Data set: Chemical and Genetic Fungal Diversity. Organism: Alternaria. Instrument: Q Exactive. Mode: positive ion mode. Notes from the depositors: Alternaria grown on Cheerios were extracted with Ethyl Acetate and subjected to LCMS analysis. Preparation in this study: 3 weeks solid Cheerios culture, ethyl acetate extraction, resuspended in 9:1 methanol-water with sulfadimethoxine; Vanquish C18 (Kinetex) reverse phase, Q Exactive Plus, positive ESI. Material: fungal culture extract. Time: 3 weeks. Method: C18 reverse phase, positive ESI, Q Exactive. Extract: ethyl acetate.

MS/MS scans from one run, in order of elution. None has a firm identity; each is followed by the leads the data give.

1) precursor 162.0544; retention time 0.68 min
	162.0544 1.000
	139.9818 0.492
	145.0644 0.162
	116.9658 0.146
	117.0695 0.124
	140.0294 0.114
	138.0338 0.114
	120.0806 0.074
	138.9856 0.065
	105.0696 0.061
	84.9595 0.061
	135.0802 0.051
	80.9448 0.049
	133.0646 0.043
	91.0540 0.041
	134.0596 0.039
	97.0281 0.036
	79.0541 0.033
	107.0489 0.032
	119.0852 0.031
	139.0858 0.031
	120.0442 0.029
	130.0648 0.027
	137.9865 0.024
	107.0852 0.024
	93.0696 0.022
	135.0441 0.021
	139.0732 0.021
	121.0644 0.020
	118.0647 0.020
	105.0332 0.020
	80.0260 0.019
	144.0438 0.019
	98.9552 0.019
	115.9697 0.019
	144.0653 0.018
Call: Best ion formula, uncertain: C9H8NO2+. A better scan would help confirm this. Much of the strong signal is not assigned to this ion.

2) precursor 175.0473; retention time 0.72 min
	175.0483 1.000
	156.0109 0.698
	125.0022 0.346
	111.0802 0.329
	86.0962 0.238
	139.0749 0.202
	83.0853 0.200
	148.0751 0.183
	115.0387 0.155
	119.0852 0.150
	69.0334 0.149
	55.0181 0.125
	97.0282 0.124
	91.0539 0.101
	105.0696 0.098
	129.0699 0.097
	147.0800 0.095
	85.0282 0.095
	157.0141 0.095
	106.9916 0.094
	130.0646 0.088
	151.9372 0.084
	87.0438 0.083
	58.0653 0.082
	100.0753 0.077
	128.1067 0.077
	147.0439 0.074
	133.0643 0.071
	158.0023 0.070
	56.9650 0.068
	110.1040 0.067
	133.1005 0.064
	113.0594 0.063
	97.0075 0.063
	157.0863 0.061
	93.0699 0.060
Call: Composition C7H8N2NaO2+; not identified further. Another ion of the same compound would help confirm this.

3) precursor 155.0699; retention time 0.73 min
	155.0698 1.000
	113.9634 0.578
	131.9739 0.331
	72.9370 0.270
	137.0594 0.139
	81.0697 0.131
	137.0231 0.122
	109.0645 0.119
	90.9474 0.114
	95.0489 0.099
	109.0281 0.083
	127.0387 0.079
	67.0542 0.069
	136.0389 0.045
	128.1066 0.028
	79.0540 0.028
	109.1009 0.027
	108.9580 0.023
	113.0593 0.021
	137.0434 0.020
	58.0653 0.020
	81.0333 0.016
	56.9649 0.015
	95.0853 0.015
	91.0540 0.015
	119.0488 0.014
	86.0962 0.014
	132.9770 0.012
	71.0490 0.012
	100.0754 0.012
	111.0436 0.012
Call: Ion C8H11O3+, likely [M+H]+ of C8H10O3; structure open. Much of the strong signal is not assigned to this ion.

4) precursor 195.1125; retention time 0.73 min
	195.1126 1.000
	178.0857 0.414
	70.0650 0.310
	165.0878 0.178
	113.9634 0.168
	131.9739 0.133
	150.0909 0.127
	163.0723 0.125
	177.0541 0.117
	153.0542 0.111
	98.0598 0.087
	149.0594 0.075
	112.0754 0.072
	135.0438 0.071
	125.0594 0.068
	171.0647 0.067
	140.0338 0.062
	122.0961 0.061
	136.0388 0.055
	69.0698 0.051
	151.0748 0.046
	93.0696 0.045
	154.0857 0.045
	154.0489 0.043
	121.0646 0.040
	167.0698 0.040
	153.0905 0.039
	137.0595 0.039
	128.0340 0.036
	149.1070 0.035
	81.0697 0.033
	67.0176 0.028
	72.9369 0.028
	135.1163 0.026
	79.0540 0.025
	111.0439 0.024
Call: Best ion formula, uncertain: C10H15N2O2+.
Peak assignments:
  67.0176 C4H3O+
  69.0698 C5H9+
  70.0650 C4H8N+
  79.0540 C6H7+
  81.0697 C6H9+
  93.0696 C7H9+
  98.0598 C5H8NO+ loss of C5H7NO
  111.0439 C6H7O2+ loss of C4H8N2
  112.0754 C6H10NO+ loss of C4H5NO
  121.0646 C8H9O+ loss of C2H6N2O
  122.0961 C8H12N+ loss of C2H3NO2
  125.0594 C7H9O2+ loss of C3H6N2
  135.0438 C8H7O2+ loss of C2H8N2
  136.0388 C7H6NO2+ loss of C3H9N
  137.0595 C8H9O2+ loss of C2H6N2
  149.0594 C9H9O2+ loss of CH6N2
  149.1070 C9H13N2+ loss of CH2O2
  150.0909 C9H12NO+ loss of CH3NO
  151.0748 C9H11O2+ loss of CH4N2
  153.0905 C9H13O2+ loss of CH2N2
  154.0857 C8H12NO2+ loss of C2H3N
  178.0857 C10H12NO2+ loss of NH3
  195.1126 C10H15N2O2+ (precursor)
Ranked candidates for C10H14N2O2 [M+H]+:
  O=C1C2CCCN2C(=O)C2CCCN12 (0.22)
  C=CCC1NC(=O)C2CCCN2C1=O (0.05)
  not listed (0.73)

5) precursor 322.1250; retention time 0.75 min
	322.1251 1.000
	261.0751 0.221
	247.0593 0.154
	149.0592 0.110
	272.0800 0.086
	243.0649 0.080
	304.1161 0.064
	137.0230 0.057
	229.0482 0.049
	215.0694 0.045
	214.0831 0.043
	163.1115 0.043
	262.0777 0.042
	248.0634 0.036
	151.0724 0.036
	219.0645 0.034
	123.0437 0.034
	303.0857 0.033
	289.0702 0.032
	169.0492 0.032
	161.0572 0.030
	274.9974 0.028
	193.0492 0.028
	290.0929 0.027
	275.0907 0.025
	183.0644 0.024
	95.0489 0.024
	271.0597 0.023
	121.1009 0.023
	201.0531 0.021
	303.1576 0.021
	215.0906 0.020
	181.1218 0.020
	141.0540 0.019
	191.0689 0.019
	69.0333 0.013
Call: Composition C14H21NNaO6+; not identified further. Another ion of the same compound would help confirm this.

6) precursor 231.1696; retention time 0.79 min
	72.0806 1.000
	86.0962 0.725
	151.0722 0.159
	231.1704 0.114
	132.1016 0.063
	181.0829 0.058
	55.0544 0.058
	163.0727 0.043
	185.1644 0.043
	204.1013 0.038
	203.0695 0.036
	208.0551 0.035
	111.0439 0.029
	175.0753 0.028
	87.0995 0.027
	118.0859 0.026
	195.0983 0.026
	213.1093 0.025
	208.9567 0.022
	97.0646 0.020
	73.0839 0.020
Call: Ion C11H23N2O3+, likely [M+H]+ of C11H22N2O3; structure open. Likely class: Carboxylic acids and derivatives.
Peak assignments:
  55.0544 C4H7+
  72.0806 C4H10N+
  86.0962 C5H12N+
  132.1016 C6H14NO2+ loss of C5H9NO
  185.1644 C10H21N2O+ loss of CH2O2
  231.1704 C11H23N2O3+ (precursor)
Ranked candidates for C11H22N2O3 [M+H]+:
  Valylleucine, CC(C)CC(NC(=O)C(N)C(C)C)C(=O)O (0.14)
  ValylIsoleucine, CCC(C)C(NC(=O)C(N)C(C)C)C(=O)O (0.06)
  not listed (0.80)

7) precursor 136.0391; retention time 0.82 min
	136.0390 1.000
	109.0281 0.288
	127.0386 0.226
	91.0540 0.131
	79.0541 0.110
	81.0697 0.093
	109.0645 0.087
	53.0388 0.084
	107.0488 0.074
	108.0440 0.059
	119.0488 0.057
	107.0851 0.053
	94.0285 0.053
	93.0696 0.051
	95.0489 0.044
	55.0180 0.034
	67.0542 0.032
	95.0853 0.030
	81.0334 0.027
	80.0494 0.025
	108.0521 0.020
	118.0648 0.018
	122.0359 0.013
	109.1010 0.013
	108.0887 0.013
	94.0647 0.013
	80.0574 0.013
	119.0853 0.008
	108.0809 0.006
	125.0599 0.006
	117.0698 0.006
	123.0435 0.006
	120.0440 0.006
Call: Composition C7H6NO2+; not identified further.

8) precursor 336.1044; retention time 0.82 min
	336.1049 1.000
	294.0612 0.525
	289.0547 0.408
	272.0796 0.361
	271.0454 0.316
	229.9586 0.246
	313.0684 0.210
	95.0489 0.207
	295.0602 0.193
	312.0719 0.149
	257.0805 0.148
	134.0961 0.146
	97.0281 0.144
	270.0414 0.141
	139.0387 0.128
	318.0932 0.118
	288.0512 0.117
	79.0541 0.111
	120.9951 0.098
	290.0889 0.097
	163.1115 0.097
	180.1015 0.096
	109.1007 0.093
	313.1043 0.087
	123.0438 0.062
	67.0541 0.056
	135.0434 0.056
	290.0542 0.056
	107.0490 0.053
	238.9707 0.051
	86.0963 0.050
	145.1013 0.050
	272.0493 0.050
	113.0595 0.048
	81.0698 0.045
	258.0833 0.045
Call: Neutral losses: H2O to 318.0932. Small ions: 145.1013 C11H13+, 139.0387 C7H7O3+, 134.0961 C9H12N+, 123.0438 C7H7O2+, 113.0595 C6H9O2+, 109.1007 C8H13+, 107.0490 C7H7O+, 97.0281 C5H5O2+, 95.0489 C6H7O+, 86.0963 C5H12N+, 81.0698 C6H9+, 79.0541 C6H7+, 67.0541 C5H7+. No formula scored well. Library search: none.

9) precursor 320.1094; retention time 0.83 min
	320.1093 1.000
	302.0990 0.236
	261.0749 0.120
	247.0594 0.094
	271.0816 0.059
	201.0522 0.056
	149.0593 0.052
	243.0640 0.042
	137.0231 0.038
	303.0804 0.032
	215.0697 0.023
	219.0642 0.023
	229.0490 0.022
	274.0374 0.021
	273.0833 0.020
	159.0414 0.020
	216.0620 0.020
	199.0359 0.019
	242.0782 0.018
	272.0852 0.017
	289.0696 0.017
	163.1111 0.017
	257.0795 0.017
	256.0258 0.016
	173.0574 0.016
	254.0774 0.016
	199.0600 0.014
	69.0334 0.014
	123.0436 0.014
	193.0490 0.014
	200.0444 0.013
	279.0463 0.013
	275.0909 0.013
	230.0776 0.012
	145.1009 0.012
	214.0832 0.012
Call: Ion C14H19NNaO6+, likely [M+Na]+ of C14H19NO6; structure open.
Peak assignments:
  69.0334 C4H5O+
  123.0436 C7H7O2+
  137.0231 C7H5O3+
  145.1009 C11H13+
  149.0593 C9H9O2+
  159.0414 C8H8NaO2+
  163.1111 C11H15O+
  173.0574 C9H10NaO2+
  193.0490 C10H9O4+
  199.0359 C10H8NaO3+
  199.0600 C9H11O5+
  201.0522 C10H10NaO3+
  214.0832 C11H13NNaO2+
  215.0697 C13H11O3+
  216.0620 C10H11NNaO3+
  219.0642 C12H11O4+
  229.0490 C13H9O4+ loss of CH10NNaO2
  230.0776 C11H13NNaO3+ loss of C3H6O3
  242.0782 C12H13NNaO3+ loss of C2H6O3
  243.0640 C14H11O4+ loss of H8NNaO2
  247.0594 C13H11O5+ loss of CH8NNaO
  261.0749 C14H13O5+ loss of H6NNaO
  302.0990 C14H17NNaO5+ loss of H2O
  320.1093 C14H19NNaO6+ (precursor)

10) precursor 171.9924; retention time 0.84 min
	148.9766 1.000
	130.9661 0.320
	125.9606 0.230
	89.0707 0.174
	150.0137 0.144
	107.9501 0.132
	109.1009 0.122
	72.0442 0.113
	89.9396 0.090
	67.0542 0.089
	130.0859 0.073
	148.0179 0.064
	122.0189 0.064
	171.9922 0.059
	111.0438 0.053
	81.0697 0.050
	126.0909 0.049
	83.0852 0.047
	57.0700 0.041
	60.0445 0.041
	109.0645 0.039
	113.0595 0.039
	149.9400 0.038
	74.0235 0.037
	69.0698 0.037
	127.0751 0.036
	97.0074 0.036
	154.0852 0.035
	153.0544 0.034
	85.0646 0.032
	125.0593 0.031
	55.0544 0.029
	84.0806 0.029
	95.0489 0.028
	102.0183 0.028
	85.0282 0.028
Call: Reads as inorganic or metal-containing ion.

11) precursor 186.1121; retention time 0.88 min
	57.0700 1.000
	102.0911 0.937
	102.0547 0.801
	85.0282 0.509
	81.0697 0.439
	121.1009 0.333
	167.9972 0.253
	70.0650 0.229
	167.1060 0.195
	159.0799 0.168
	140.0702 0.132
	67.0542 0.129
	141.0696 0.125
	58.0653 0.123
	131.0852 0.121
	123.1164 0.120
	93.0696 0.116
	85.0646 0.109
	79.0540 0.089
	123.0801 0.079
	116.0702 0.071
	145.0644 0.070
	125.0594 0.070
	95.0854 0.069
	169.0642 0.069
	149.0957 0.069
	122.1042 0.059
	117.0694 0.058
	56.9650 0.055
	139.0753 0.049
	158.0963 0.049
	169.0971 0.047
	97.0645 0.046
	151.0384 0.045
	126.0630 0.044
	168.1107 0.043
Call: Ion C9H16NO3+, likely [M+H]+ of C9H15NO3; structure open.
Peak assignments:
  57.0700 C4H9+
  58.0653 C3H8N+
  67.0542 C5H7+
  70.0650 C4H8N+
  79.0540 C6H7+
  81.0697 C6H9+
  85.0282 C4H5O2+
  85.0646 C5H9O+
  93.0696 C7H9+ loss of C2H7NO3
  95.0854 C7H11+ loss of C2H5NO3
  97.0645 C6H9O+ loss of C3H7NO2
  102.0547 C4H8NO2+ loss of C5H8O
  102.0911 C5H12NO+ loss of C4H4O2
  116.0702 C5H10NO2+ loss of C4H6O
  123.0801 C8H11O+ loss of CH5NO2
  125.0594 C7H9O2+ loss of C2H7NO
  139.0753 C8H11O2+ loss of CH5NO
  140.0702 C7H10NO2+ loss of C2H6O
Ranked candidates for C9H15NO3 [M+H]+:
  CC(=O)CC(=O)NC(=O)CC(C)C (in silico) (0.07)
  2-methyl-N-(3-oxobutanoyl)butanamide, CCC(C)C(=O)NC(=O)CC(C)=O (0.06)
  N-(3-oxobutanoyl)pentanamide, CCCCC(=O)NC(=O)CC(C)=O (0.04)
  not listed (0.83)

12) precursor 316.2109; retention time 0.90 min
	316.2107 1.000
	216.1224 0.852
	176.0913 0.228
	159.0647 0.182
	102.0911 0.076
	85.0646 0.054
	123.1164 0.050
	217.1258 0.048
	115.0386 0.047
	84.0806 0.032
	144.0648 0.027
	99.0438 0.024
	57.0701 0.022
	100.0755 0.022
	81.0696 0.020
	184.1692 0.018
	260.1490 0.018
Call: Tentatively COC(=O)CCC(=O)OCCN1C(C)(C)CC(O)CC1(C)C (C16H29NO5, [M+H]+).
Peak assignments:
  85.0646 C5H9O+
  102.0911 C5H12NO+
  115.0386 C5H7O3+
  123.1164 C9H15+
  159.0647 C7H11O4+
  176.0913 C7H14NO4+
  216.1224 C10H18NO4+
  316.2107 C16H30NO5+ (precursor)
Ranked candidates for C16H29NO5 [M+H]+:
  COC(=O)CCC(=O)OCCN1C(C)(C)CC(O)CC1(C)C (0.66)
  C=C(CC(=O)OC)OOCCN1C(C)(C)CC(O)CC1(C)C (0.06)
  COC(=O)CCC(=O)OCCN1C(C)(C)CCC(O)C1(C)C (0.03)
  not listed (0.25)

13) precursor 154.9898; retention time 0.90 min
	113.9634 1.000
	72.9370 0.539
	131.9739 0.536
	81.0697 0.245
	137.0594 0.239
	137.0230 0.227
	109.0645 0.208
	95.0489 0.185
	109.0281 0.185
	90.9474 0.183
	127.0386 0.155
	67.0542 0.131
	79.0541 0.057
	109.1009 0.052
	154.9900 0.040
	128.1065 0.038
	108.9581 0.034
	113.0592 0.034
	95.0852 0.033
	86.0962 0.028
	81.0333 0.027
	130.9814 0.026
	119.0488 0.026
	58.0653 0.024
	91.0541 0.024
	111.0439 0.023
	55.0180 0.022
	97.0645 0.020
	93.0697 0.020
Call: Likely iron adduct ion: FeC4H7N2O+.

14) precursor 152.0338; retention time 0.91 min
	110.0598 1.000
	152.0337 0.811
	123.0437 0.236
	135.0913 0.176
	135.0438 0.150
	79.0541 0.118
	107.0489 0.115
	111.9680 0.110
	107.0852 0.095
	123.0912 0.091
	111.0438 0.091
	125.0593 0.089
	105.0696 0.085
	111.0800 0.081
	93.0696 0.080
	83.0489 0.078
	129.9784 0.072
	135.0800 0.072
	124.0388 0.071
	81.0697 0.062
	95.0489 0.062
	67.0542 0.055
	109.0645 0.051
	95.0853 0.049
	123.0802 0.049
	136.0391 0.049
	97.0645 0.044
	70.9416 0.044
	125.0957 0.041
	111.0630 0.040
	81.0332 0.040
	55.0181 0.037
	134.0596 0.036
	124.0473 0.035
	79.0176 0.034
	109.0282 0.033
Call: Small ions: 124.0388 C6H6NO2+. No formula scored well. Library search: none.

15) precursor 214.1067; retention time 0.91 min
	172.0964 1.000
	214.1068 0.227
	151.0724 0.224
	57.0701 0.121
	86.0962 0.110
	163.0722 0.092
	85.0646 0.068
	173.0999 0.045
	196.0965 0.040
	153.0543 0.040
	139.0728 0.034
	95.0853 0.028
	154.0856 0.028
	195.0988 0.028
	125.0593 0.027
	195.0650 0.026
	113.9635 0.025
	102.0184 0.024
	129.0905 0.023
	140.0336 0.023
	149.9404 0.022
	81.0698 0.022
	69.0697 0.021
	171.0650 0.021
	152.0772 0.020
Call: Ion C10H16NO4+, likely [M+H]+ of C10H15NO4; structure open.
Peak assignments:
  57.0701 C4H9+
  85.0646 C5H9O+
  86.0962 C5H12N+
  153.0543 C8H9O3+ loss of C2H7NO
  172.0964 C8H14NO3+ loss of C2H2O
  196.0965 C10H14NO3+ loss of H2O
  214.1068 C10H16NO4+ (precursor)

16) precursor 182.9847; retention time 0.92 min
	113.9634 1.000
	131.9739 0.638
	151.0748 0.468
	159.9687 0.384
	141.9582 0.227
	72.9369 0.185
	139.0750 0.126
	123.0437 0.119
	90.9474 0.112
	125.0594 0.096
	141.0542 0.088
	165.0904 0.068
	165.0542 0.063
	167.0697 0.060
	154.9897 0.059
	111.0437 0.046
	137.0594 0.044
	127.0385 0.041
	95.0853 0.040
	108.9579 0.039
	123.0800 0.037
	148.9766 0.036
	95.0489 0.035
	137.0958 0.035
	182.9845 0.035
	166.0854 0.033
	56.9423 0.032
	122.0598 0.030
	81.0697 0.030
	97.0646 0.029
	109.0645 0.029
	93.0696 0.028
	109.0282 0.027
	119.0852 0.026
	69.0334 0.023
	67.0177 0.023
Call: Likely iron adduct ion: FeC5H7N2O2+. A better scan would help confirm this.
